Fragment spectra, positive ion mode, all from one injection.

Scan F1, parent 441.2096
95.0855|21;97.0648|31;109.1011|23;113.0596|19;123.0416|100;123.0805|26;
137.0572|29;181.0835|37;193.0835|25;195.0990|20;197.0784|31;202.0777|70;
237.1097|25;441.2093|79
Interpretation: Ion C20H34NaO9+, likely [M+Na]+ of C20H34O9; structure open. Observed at 12.5 min.
Peak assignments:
  95.0855 C7H11+
  97.0648 C6H9O+
  109.1011 C8H13+
  113.0596 C6H9O2+
  123.0416 C5H8NaO2+
  137.0572 C6H10NaO2+
  181.0835 C8H14NaO3+
  193.0835 C9H14NaO3+
  195.0990 C9H16NaO3+
  197.0784 C8H14NaO4+
  237.1097 C11H18NaO4+
  441.2093 precursor

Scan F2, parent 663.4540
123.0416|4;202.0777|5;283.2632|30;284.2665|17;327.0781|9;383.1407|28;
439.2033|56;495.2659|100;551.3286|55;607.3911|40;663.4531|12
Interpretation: [M+H]+ of C42H63O4P, probably Tris(2,4-di-tert-butylphenyl)phosphate, CC(C)(C)c1ccc(OP(=O)(Oc2ccc(C(C)(C)C)cc2C(C)(C)C)Oc2ccc(C(C)(C)C)cc2C(C)(C)C)c(C(C)(C)C)c1. Likely class: Organic phosphoric acids and derivatives. Observed at 12.5 min.
Peak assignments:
  327.0781 C18H16O4P+
  383.1407 C22H24O4P+
  439.2033 C26H32O4P+
  495.2659 C30H40O4P+ (loss of C12H24)
  551.3286 C34H48O4P+ (loss of C8H16)
  607.3911 C38H56O4P+ (loss of C4H8)
  663.4531 precursor
Chance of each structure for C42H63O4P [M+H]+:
  Tris(2,4-di-tert-butylphenyl)phosphate, CC(C)(C)c1ccc(OP(=O)(Oc2ccc(C(C)(C)C)cc2C(C)(C)C)Oc2ccc(C(C)(C)C)cc2C(C)(C)C)c(C(C)(C)C)c1, p=0.80
  none of these, p=0.20

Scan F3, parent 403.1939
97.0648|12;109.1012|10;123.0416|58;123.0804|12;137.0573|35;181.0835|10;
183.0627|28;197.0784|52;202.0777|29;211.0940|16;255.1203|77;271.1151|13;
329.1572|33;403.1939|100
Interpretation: Best ion formula, uncertain: C17H32NaO9+. Observed at 12.5 min.
Peak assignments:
  97.0648 C6H9O+
  109.1012 C8H13+
  123.0416 C5H8NaO2+
  137.0573 C6H10NaO2+
  181.0835 C8H14NaO3+
  183.0627 C7H12NaO4+
  197.0784 C8H14NaO4+
  211.0940 C9H16NaO4+ (loss of C8H16O5)
  255.1203 C11H20NaO5+ (loss of C6H12O4)
  271.1151 C11H20NaO6+ (loss of C6H12O3)
  329.1572 C14H26NaO7+ (loss of C3H6O2)
  403.1939 precursor

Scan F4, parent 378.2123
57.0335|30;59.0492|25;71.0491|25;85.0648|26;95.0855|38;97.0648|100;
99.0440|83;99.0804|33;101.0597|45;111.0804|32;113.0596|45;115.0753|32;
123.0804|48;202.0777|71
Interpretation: Ion C17H32NO8+, likely [M+NH4]+ of C17H28O8; structure open. Observed at 12.5 min.
Peak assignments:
  57.0335 C3H5O+
  59.0492 C3H7O+
  71.0491 C4H7O+
  85.0648 C5H9O+
  95.0855 C7H11+
  97.0648 C6H9O+
  99.0440 C5H7O2+
  99.0804 C6H11O+
  101.0597 C5H9O2+
  111.0804 C7H11O+
  113.0596 C6H9O2+
  115.0753 C6H11O2+
Chance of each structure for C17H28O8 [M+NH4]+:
  C(OCC(COCC1CO1)(COCC1CO1)COCC1CO1)C1CO1, p=0.13
  none of these, p=0.87

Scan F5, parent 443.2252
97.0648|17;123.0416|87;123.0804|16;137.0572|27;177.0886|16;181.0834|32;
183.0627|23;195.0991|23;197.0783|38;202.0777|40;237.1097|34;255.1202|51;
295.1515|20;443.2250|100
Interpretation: Ion C20H36NaO9+, likely [M+Na]+ of C20H36O9; structure open. Observed at 12.5 min.
Peak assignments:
  97.0648 C6H9O+
  123.0416 C5H8NaO2+
  137.0572 C6H10NaO2+
  177.0886 C9H14NaO2+
  181.0834 C8H14NaO3+
  183.0627 C7H12NaO4+
  195.0991 C9H16NaO3+
  197.0783 C8H14NaO4+
  237.1097 C11H18NaO4+
  255.1202 C11H20NaO5+ (loss of C9H16O4)
  295.1515 C14H24NaO5+ (loss of C6H12O4)
  443.2250 precursor

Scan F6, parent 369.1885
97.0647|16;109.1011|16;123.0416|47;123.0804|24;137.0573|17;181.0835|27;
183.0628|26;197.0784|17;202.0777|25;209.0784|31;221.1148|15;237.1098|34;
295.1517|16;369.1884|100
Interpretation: Ion C17H30NaO7+, likely [M+Na]+ of C17H30O7; structure open. Observed at 12.5 min.
Peak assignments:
  97.0647 C6H9O+
  109.1011 C8H13+
  123.0416 C5H8NaO2+
  137.0573 C6H10NaO2+
  181.0835 C8H14NaO3+ (loss of C9H16O4)
  183.0628 C7H12NaO4+ (loss of C10H18O3)
  197.0784 C8H14NaO4+ (loss of C9H16O3)
  209.0784 C9H14NaO4+ (loss of C8H16O3)
  221.1148 C11H18NaO3+ (loss of C6H12O4)
  237.1098 C11H18NaO4+ (loss of C6H12O3)
  295.1517 C14H24NaO5+ (loss of C3H6O2)
  369.1884 precursor

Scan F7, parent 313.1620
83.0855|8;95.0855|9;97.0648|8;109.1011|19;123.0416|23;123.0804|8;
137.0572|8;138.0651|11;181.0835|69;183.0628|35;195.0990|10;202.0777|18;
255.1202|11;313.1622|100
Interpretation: Ion C14H26NaO6+, likely [M+Na]+ of C14H26O6; structure open. Observed at 12.5 min.
Peak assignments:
  83.0855 C6H11+
  95.0855 C7H11+
  97.0648 C6H9O+
  109.1011 C8H13+
  123.0416 C5H8NaO2+ (loss of C9H18O4)
  137.0572 C6H10NaO2+ (loss of C8H16O4)
  181.0835 C8H14NaO3+ (loss of C6H12O3)
  183.0628 C7H12NaO4+ (loss of C7H14O2)
  195.0990 C9H16NaO3+ (loss of C5H10O3)
  255.1202 C11H20NaO5+ (loss of C3H6O)
  313.1622 precursor

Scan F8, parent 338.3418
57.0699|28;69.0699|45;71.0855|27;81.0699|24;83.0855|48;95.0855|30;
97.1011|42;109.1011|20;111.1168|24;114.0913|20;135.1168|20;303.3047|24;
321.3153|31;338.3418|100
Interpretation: Ion C22H44NO+, likely [M+H]+ of C22H43NO; structure open. Likely class: Fatty Acyls. Observed at 12.5 min.
Peak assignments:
  57.0699 C4H9+
  69.0699 C5H9+
  71.0855 C5H11+
  81.0699 C6H9+
  83.0855 C6H11+
  95.0855 C7H11+
  97.1011 C7H13+
  109.1011 C8H13+
  111.1168 C8H15+
  114.0913 C6H12NO+
  135.1168 C10H15+
  303.3047 C22H39+ (loss of H2O + NH3)
  321.3153 C22H41O+ (loss of NH3)
  338.3418 precursor

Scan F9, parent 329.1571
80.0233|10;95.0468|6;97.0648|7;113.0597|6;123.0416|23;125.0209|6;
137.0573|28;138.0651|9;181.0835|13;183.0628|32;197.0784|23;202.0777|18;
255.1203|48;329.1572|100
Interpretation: Ion C14H26NaO7+, likely [M+Na]+ of C14H26O7; structure open. Observed at 12.5 min.
Peak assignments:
  95.0468 C4H8NaO+
  97.0648 C6H9O+
  113.0597 C6H9O2+
  123.0416 C5H8NaO2+
  125.0209 C4H6NaO3+
  137.0573 C6H10NaO2+ (loss of C8H16O5)
  181.0835 C8H14NaO3+ (loss of C6H12O4)
  183.0628 C7H12NaO4+ (loss of C7H14O3)
  197.0784 C8H14NaO4+ (loss of C6H12O3)
  255.1203 C11H20NaO5+ (loss of C3H6O2)
  329.1572 precursor

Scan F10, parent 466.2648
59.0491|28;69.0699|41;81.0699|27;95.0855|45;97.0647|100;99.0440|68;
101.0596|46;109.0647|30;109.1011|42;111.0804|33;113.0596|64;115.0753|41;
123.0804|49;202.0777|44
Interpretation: Ion C21H40NO10+, likely [M+NH4]+ of C21H36O10; structure open. Observed at 12.5 min.
Peak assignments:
  59.0491 C3H7O+
  69.0699 C5H9+
  81.0699 C6H9+
  95.0855 C7H11+
  97.0647 C6H9O+
  99.0440 C5H7O2+
  101.0596 C5H9O2+
  109.0647 C7H9O+
  109.1011 C8H13+
  111.0804 C7H11O+
  113.0596 C6H9O2+
  115.0753 C6H11O2+

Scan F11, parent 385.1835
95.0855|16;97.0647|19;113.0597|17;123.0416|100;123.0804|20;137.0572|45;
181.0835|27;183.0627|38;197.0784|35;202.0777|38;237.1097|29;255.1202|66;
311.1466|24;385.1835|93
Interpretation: Fragments with one fitting formula: 113.0597 C6H9O2+, 97.0647 C6H9O+, 95.0855 C7H11+. Candidate ion formulas, none certain: C17H30NaO8+ (100% of fragment height). Observed at 12.5 min.

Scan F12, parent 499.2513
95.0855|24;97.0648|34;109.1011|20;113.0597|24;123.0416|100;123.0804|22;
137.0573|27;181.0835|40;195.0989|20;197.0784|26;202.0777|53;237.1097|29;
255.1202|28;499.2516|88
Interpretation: Ion C23H40NaO10+, likely [M+Na]+ of C23H40O10; structure open. Observed at 12.6 min.
Peak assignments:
  95.0855 C7H11+
  97.0648 C6H9O+
  109.1011 C8H13+
  113.0597 C6H9O2+
  123.0416 C5H8NaO2+
  137.0573 C6H10NaO2+
  181.0835 C8H14NaO3+
  195.0989 C9H16NaO3+
  197.0784 C8H14NaO4+
  237.1097 C11H18NaO4+
  255.1202 C11H20NaO5+
  499.2516 precursor

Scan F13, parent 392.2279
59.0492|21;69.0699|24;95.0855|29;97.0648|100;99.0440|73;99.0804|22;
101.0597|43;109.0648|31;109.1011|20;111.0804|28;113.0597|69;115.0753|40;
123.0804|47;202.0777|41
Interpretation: Best ion formula, uncertain: C18H34NO8+. Observed at 12.6 min.
Peak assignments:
  59.0492 C3H7O+
  69.0699 C5H9+
  95.0855 C7H11+
  97.0648 C6H9O+
  99.0440 C5H7O2+
  99.0804 C6H11O+
  101.0597 C5H9O2+
  109.0648 C7H9O+
  109.1011 C8H13+
  111.0804 C7H11O+
  113.0597 C6H9O2+
  115.0753 C6H11O2+

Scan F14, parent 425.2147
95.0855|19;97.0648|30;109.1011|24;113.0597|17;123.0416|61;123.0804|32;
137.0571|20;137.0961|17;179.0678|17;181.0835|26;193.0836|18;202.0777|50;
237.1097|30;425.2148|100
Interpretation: Best ion formula, uncertain: C20H34NaO8+. Observed at 12.6 min.
Peak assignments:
  95.0855 C7H11+
  97.0648 C6H9O+
  109.1011 C8H13+
  113.0597 C6H9O2+
  123.0416 C5H8NaO2+
  137.0571 C6H10NaO2+
  137.0961 C9H13O+
  179.0678 C8H12NaO3+
  181.0835 C8H14NaO3+
  193.0836 C9H14NaO3+
  237.1097 C11H18NaO4+ (loss of C9H16O4)
  425.2148 precursor

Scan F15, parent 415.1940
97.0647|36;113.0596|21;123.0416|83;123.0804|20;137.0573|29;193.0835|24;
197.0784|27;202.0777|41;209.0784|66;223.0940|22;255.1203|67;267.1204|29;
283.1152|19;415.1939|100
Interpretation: Ion C18H32NaO9+, likely [M+Na]+ of C18H32O9; structure open. Observed at 12.6 min.
Peak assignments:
  97.0647 C6H9O+
  113.0596 C6H9O2+
  123.0416 C5H8NaO2+
  137.0573 C6H10NaO2+
  193.0835 C9H14NaO3+
  197.0784 C8H14NaO4+
  209.0784 C9H14NaO4+
  223.0940 C10H16NaO4+ (loss of C8H16O5)
  255.1203 C11H20NaO5+ (loss of C7H12O4)
  267.1204 C12H20NaO5+ (loss of C6H12O4)
  283.1152 C12H20NaO6+ (loss of C6H12O3)
  415.1939 precursor

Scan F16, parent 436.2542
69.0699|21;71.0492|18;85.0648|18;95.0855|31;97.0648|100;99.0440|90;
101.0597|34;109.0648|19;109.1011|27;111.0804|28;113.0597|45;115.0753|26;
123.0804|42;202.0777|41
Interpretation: Ion C20H38NO9+, likely [M+NH4]+ of C20H34O9; structure open. Observed at 12.6 min.
Peak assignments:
  69.0699 C5H9+
  71.0492 C4H7O+
  85.0648 C5H9O+
  95.0855 C7H11+
  97.0648 C6H9O+
  99.0440 C5H7O2+
  101.0597 C5H9O2+
  109.0648 C7H9O+
  109.1011 C8H13+
  111.0804 C7H11O+
  113.0597 C6H9O2+
  115.0753 C6H11O2+

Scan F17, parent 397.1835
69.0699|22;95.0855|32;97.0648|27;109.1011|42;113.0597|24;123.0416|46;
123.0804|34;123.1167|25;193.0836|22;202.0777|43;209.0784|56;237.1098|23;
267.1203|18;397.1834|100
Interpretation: Ion C18H30NaO8+, likely [M+Na]+ of C18H30O8; structure open. This scan alone may not settle the call. Observed at 12.6 min.
Peak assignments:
  69.0699 C5H9+
  95.0855 C7H11+
  97.0648 C6H9O+
  109.1011 C8H13+
  113.0597 C6H9O2+
  123.0416 C5H8NaO2+
  123.1167 C9H15+
  193.0836 C9H14NaO3+
  209.0784 C9H14NaO4+ (loss of C9H16O4)
  237.1098 C11H18NaO4+ (loss of C7H12O4)
  267.1203 C12H20NaO5+ (loss of C6H10O3)
  397.1834 precursor

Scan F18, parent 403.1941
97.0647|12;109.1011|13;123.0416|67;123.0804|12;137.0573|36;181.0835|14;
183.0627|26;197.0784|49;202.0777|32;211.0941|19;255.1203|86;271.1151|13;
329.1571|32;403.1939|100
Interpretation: Best ion formula, uncertain: C17H32NaO9+. Observed at 12.6 min.
Peak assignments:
  97.0647 C6H9O+
  109.1011 C8H13+
  123.0416 C5H8NaO2+
  137.0573 C6H10NaO2+
  181.0835 C8H14NaO3+
  183.0627 C7H12NaO4+
  197.0784 C8H14NaO4+
  211.0941 C9H16NaO4+ (loss of C8H16O5)
  255.1203 C11H20NaO5+ (loss of C6H12O4)
  271.1151 C11H20NaO6+ (loss of C6H12O3)
  329.1571 C14H26NaO7+ (loss of C3H6O2)
  403.1939 precursor

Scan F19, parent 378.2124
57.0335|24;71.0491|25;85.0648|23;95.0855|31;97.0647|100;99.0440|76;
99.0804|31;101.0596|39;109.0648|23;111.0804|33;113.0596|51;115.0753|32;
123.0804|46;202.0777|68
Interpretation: Ion C17H32NO8+, likely [M+NH4]+ of C17H28O8; structure open. Observed at 12.6 min.
Peak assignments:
  57.0335 C3H5O+
  71.0491 C4H7O+
  85.0648 C5H9O+
  95.0855 C7H11+
  97.0647 C6H9O+
  99.0440 C5H7O2+
  99.0804 C6H11O+
  101.0596 C5H9O2+
  109.0648 C7H9O+
  111.0804 C7H11O+
  113.0596 C6H9O2+
  115.0753 C6H11O2+
Chance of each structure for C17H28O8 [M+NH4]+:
  C(OCC(COCC1CO1)(COCC1CO1)COCC1CO1)C1CO1, p=0.13
  none of these, p=0.87

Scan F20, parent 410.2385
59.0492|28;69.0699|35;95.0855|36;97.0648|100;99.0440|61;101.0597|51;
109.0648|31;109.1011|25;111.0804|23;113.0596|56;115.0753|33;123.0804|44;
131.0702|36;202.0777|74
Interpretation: Ion C18H36NO9+, likely [M+NH4]+ of C18H32O9; structure open. Observed at 12.6 min.
Peak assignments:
  59.0492 C3H7O+
  69.0699 C5H9+
  95.0855 C7H11+
  97.0648 C6H9O+
  99.0440 C5H7O2+
  101.0597 C5H9O2+
  109.0648 C7H9O+
  109.1011 C8H13+
  111.0804 C7H11O+
  113.0596 C6H9O2+
  115.0753 C6H11O2+
  131.0702 C6H11O3+

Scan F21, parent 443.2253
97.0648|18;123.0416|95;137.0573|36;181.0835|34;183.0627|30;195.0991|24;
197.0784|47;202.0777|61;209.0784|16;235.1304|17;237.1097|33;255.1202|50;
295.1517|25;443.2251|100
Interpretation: Ion C20H36NaO9+, likely [M+Na]+ of C20H36O9; structure open. Observed at 12.6 min.
Peak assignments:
  97.0648 C6H9O+
  123.0416 C5H8NaO2+
  137.0573 C6H10NaO2+
  181.0835 C8H14NaO3+
  183.0627 C7H12NaO4+
  195.0991 C9H16NaO3+
  197.0784 C8H14NaO4+
  209.0784 C9H14NaO4+
  235.1304 C12H20NaO3+
  237.1097 C11H18NaO4+
  255.1202 C11H20NaO5+ (loss of C9H16O4)
  295.1517 C14H24NaO5+ (loss of C6H12O4)
  443.2251 precursor

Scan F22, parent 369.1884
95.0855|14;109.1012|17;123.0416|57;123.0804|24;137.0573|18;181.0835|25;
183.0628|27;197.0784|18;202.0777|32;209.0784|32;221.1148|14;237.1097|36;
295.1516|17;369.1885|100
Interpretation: Ion C17H30NaO7+, likely [M+Na]+ of C17H30O7; structure open. Observed at 12.6 min.
Peak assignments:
  95.0855 C7H11+
  109.1012 C8H13+
  123.0416 C5H8NaO2+
  137.0573 C6H10NaO2+
  181.0835 C8H14NaO3+ (loss of C9H16O4)
  183.0628 C7H12NaO4+ (loss of C10H18O3)
  197.0784 C8H14NaO4+ (loss of C9H16O3)
  209.0784 C9H14NaO4+ (loss of C8H16O3)
  221.1148 C11H18NaO3+ (loss of C6H12O4)
  237.1097 C11H18NaO4+ (loss of C6H12O3)
  295.1516 C14H24NaO5+ (loss of C3H6O2)
  369.1885 precursor

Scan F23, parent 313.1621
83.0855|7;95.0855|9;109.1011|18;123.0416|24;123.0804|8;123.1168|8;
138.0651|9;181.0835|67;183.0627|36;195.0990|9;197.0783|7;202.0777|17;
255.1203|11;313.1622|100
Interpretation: Ion C14H26NaO6+, likely [M+Na]+ of C14H26O6; structure open. Observed at 12.6 min.
Peak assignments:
  83.0855 C6H11+
  95.0855 C7H11+
  109.1011 C8H13+
  123.0416 C5H8NaO2+ (loss of C9H18O4)
  123.1168 C9H15+ (loss of C5H11NaO6)
  181.0835 C8H14NaO3+ (loss of C6H12O3)
  183.0627 C7H12NaO4+ (loss of C7H14O2)
  195.0990 C9H16NaO3+ (loss of C5H10O3)
  197.0783 C8H14NaO4+ (loss of C6H12O2)
  255.1203 C11H20NaO5+ (loss of C3H6O)
  313.1622 precursor

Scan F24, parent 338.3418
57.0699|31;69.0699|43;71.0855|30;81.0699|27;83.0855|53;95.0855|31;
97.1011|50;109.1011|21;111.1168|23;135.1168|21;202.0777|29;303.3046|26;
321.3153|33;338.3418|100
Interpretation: Ion C22H44NO+, likely [M+H]+ of C22H43NO; structure open. Observed at 12.6 min.
Peak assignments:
  57.0699 C4H9+
  69.0699 C5H9+
  71.0855 C5H11+
  81.0699 C6H9+
  83.0855 C6H11+
  95.0855 C7H11+
  97.1011 C7H13+
  109.1011 C8H13+
  111.1168 C8H15+
  135.1168 C10H15+
  303.3046 C22H39+ (loss of H2O + NH3)
  321.3153 C22H41O+ (loss of NH3)
  338.3418 precursor

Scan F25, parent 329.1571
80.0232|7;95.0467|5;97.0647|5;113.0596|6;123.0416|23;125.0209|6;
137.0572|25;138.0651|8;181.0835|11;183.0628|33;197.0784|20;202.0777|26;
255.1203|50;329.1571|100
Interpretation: Ion C14H26NaO7+, likely [M+Na]+ of C14H26O7; structure open. Observed at 12.6 min.
Peak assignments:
  95.0467 C4H8NaO+
  97.0647 C6H9O+
  113.0596 C6H9O2+
  123.0416 C5H8NaO2+
  125.0209 C4H6NaO3+
  137.0572 C6H10NaO2+ (loss of C8H16O5)
  181.0835 C8H14NaO3+ (loss of C6H12O4)
  183.0628 C7H12NaO4+ (loss of C7H14O3)
  197.0784 C8H14NaO4+ (loss of C6H12O3)
  255.1203 C11H20NaO5+ (loss of C3H6O2)
  329.1571 precursor

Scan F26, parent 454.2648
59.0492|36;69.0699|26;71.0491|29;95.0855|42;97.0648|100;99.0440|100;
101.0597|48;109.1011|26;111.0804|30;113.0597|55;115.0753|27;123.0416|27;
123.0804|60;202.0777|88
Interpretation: Ion C20H40NO10+, likely [M+NH4]+ of C20H36O10; structure open. Observed at 12.6 min.
Peak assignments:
  59.0492 C3H7O+
  69.0699 C5H9+
  71.0491 C4H7O+
  95.0855 C7H11+
  97.0648 C6H9O+
  99.0440 C5H7O2+
  101.0597 C5H9O2+
  109.1011 C8H13+
  111.0804 C7H11O+
  113.0597 C6H9O2+
  115.0753 C6H11O2+

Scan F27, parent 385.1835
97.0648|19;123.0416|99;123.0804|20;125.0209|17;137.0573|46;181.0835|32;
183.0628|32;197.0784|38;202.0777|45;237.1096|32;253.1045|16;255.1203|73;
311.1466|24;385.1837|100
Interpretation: Best ion formula, uncertain: C17H30NaO8+. Observed at 12.7 min.
Peak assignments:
  97.0648 C6H9O+
  123.0416 C5H8NaO2+
  125.0209 C4H6NaO3+
  137.0573 C6H10NaO2+
  181.0835 C8H14NaO3+
  183.0628 C7H12NaO4+
  197.0784 C8H14NaO4+ (loss of C9H16O4)
  237.1096 C11H18NaO4+ (loss of C6H12O4)
  253.1045 C11H18NaO5+ (loss of C6H12O3)
  255.1203 C11H20NaO5+ (loss of C6H10O3)
  311.1466 C14H24NaO6+ (loss of C3H6O2)
  385.1837 precursor

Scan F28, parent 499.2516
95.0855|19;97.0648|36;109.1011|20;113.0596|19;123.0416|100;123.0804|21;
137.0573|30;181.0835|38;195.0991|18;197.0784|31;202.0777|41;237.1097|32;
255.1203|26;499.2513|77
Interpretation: Ion C23H40NaO10+, likely [M+Na]+ of C23H40O10; structure open. Observed at 12.7 min.
Peak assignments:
  95.0855 C7H11+
  97.0648 C6H9O+
  109.1011 C8H13+
  113.0596 C6H9O2+
  123.0416 C5H8NaO2+
  137.0573 C6H10NaO2+
  181.0835 C8H14NaO3+
  195.0991 C9H16NaO3+
  197.0784 C8H14NaO4+
  237.1097 C11H18NaO4+
  255.1203 C11H20NaO5+
  499.2513 precursor

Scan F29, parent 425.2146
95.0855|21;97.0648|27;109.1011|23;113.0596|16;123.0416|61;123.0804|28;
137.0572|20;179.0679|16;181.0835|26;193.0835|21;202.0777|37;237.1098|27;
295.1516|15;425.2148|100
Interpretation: Best ion formula, uncertain: C20H34NaO8+. Observed at 12.7 min.
Peak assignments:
  95.0855 C7H11+
  97.0648 C6H9O+
  109.1011 C8H13+
  113.0596 C6H9O2+
  123.0416 C5H8NaO2+
  137.0572 C6H10NaO2+
  179.0679 C8H12NaO3+
  181.0835 C8H14NaO3+
  193.0835 C9H14NaO3+
  237.1098 C11H18NaO4+ (loss of C9H16O4)
  295.1516 C14H24NaO5+ (loss of C6H10O3)
  425.2148 precursor

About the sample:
Acquired on: Orbitrap Exploris 120
Preparation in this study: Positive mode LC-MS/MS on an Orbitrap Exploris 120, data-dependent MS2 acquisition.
Sample: material: algal extract mixed with marine dissolved organic matter; method: positive mode, MS2, Orbitrap Exploris 120
Study: DOM Interlab LCMS Study - Lab 19
